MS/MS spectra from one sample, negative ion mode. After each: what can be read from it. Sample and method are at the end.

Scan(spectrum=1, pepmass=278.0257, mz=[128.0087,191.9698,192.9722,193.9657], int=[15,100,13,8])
Reads as inorganic or metal-containing ion. (p = 0.80). RT 7.0 min. Energy setting: 15.

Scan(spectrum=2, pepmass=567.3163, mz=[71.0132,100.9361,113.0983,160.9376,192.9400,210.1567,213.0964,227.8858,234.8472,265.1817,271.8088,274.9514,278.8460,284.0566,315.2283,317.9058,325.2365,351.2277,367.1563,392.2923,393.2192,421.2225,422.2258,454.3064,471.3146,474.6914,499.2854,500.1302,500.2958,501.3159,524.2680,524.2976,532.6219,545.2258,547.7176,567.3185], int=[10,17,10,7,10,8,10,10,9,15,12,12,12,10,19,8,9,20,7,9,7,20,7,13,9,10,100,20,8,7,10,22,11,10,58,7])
Ion formula probably C30H47O10-. A better scan would help confirm this. Some main peaks are unassigned, so the spectrum may be mixed. RT 7.6 min. Energy setting: 15.

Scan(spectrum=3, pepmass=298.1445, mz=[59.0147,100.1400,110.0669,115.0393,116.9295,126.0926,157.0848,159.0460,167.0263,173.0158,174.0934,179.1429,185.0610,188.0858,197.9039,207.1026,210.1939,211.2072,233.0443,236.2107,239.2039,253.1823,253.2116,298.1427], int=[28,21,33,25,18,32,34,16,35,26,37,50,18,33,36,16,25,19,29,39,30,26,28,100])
Ion formula probably C18H20NO3-. Some main peaks are unassigned, so the spectrum may be mixed. RT 7.2 min. Energy setting: 15.

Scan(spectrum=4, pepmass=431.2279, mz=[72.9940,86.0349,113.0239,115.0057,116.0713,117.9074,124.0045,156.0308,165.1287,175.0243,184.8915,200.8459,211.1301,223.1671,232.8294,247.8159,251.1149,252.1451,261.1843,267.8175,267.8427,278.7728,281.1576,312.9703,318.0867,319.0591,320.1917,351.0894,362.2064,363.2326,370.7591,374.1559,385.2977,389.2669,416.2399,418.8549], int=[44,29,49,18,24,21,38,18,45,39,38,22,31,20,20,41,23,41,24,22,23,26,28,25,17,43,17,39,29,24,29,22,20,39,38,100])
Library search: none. Formula: undetermined. RT 7.4 min. Energy setting: 15.

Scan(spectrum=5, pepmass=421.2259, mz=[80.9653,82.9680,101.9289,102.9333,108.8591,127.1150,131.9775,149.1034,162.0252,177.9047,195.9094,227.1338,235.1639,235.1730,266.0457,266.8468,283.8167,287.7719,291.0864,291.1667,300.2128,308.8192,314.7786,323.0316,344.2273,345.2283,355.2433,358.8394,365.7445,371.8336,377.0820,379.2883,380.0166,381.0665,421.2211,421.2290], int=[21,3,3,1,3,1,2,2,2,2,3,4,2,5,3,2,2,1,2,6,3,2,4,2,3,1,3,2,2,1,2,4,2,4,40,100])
[M-H]- of C20H38O7S; best candidate, uncertain: Docusate, CCCCC(CC)COC(=O)CC(C(=O)OCC(CC)CCCC)S(=O)(=O)O. RT 7.6 min. Energy setting: 15.

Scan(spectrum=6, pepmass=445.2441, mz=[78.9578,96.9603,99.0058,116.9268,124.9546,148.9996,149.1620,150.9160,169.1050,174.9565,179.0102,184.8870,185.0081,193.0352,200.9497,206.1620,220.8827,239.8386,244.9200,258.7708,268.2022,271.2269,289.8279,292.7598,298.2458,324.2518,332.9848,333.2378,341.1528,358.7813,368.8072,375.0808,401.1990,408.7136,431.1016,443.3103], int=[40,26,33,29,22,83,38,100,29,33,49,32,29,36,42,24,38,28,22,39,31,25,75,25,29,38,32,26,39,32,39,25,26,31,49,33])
Ion formula probably C22H37O9-. A better scan would help confirm this. Some main peaks are unassigned, so the spectrum may be mixed. RT 7.7 min. Energy setting: 15.

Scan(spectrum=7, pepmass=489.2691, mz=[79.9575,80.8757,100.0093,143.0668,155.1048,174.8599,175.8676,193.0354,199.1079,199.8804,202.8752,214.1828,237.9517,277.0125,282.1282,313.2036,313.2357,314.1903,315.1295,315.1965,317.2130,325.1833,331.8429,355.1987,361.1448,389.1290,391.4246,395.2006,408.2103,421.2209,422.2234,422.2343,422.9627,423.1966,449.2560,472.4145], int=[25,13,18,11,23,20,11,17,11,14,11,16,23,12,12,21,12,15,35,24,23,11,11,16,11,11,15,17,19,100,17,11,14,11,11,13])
Composition C24H41O10-; not identified further. A better scan would help confirm this. Some main peaks are unassigned, so the spectrum may be mixed. RT 7.5 min. Energy setting: 15.

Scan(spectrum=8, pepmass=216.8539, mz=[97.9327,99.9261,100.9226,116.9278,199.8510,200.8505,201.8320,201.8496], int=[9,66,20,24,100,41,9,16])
Reads as inorganic or metal-containing ion. (p = 0.80). RT 9.5 min. Energy setting: 15.

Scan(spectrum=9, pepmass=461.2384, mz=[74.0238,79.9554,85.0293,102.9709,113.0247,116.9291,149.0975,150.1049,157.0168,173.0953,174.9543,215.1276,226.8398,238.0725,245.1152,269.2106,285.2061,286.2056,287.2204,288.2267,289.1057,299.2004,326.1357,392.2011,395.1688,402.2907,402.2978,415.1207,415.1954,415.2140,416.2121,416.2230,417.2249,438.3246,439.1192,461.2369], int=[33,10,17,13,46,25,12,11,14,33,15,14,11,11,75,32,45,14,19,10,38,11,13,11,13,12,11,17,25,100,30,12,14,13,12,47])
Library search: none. Formula: undetermined. Losses from the precursor: C2H6O to 415.1954, C6H8O6 to 285.2061. RT 7.0 min. Energy setting: 15.

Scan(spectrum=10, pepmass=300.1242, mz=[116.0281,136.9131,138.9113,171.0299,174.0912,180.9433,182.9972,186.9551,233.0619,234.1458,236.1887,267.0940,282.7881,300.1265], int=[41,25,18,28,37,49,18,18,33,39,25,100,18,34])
Ion formula probably C17H18NO4-. Some main peaks are unassigned, so the spectrum may be mixed. RT 8.2 min. Energy setting: 15.

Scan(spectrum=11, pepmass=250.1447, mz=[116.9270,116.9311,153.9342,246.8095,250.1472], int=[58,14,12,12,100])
Composition C14H20NO3-; not identified further. A better scan would help confirm this. RT 9.0 min. Energy setting: 15.

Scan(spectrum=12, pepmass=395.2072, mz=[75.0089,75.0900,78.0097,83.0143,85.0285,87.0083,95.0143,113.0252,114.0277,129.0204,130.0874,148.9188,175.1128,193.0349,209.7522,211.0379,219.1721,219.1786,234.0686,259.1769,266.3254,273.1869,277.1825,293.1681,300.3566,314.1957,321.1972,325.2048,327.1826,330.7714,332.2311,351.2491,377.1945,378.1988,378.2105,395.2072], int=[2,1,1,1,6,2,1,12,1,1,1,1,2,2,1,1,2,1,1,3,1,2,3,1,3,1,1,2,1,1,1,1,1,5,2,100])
Ion formula probably C21H31O7-. (p = 0.78). RT 7.5 min. Energy setting: 15.
Ranked candidates for C21H32O7 [M-H]-: 10% 3,4,5-trihydroxy-6-(4-nonylphenoxy)oxane-2-carboxylic acid, CCCCCCCCCc1ccc(OC2OC(C(=O)O)C(O)C(O)C2O)cc1 | 90% none of these
Assigned peaks: 75.0089 C2H3O3- | 83.0143 C4H3O2- | 85.0285 C4H5O2- | 87.0083 C3H3O3- | 95.0143 C5H3O2- | 113.0252 C5H5O3- | 129.0204 C5H5O4- | 175.1128 C12H15O- | 193.0349 C6H9O7- | 273.1869 C18H25O2- | 277.1825 C17H25O3- | 325.2048 C18H29O5- (loss of C3H2O2) | 327.1826 C17H27O6- (loss of C4H4O) | 377.1945 C21H29O6- (loss of H2O) | 395.2072 C21H31O7- (precursor)

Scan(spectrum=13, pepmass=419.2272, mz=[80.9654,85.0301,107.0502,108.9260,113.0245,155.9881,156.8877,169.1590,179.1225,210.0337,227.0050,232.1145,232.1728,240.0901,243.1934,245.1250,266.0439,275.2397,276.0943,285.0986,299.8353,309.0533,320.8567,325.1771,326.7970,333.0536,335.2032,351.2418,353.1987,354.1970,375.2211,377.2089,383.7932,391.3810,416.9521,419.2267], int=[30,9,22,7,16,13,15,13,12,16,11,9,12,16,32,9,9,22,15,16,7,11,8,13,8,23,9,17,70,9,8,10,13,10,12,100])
Composition C20H35O9-; not identified further. A better scan would help confirm this. RT 7.4 min. Energy setting: 15.

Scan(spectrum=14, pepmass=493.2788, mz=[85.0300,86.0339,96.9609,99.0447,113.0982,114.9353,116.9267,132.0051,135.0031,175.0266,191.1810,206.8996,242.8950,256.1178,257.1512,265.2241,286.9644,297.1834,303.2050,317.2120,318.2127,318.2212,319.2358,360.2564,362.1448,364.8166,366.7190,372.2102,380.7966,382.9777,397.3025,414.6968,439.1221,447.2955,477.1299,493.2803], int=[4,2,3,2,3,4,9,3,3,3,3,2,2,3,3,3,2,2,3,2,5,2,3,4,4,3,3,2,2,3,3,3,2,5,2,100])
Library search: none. Formula: undetermined. RT 7.5 min. Energy setting: 15.

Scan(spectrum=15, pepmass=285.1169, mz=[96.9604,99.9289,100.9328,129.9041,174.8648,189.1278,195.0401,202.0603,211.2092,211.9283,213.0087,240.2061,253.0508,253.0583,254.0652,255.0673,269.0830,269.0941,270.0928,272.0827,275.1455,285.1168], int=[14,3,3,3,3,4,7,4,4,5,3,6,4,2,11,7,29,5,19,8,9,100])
Composition C14H21O4S-; not identified further. A better scan would help confirm this. RT 8.3 min. Energy setting: 15.

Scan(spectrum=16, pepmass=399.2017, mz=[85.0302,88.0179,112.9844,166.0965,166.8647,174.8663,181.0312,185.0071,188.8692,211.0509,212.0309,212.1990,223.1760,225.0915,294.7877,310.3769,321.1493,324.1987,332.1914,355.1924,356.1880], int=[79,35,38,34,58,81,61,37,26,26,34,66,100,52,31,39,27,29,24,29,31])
Ion formula probably C20H31O8-. A better scan would help confirm this. RT 7.8 min. Energy setting: 15.

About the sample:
MS platform: Waters SYNAPT G2-S
